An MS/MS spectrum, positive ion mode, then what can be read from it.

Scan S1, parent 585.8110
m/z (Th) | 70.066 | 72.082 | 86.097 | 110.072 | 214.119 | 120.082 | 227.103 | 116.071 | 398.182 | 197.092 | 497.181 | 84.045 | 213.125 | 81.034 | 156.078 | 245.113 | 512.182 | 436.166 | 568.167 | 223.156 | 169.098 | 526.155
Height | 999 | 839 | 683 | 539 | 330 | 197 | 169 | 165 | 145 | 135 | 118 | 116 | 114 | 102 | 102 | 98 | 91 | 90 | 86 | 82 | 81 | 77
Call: Fragments with one fitting formula: 169.098 C8H13N2O2+, 156.078 C6H10N3O2+, 120.082 C8H10N+, 116.071 C5H10NO2+, 110.072 C5H8N3+, 86.097 C5H12N+, 84.045 C4H6NO+, 81.034 C5H5O+. Possible markers: 120.082 (phenylalanine immonium), 110.072 (histidine immonium), 86.097 (leucine or isoleucine immonium). Formula: undetermined. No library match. RT 8.3 min.

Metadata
Source given for the study: cereal vinegar sediment (food)
MS platform: Q Exactive HF-X
Method: positive mode, HSS T3, Q Exactive HF-X
Material: cereal vinegar sediment
Extract: 80% methanol
Study: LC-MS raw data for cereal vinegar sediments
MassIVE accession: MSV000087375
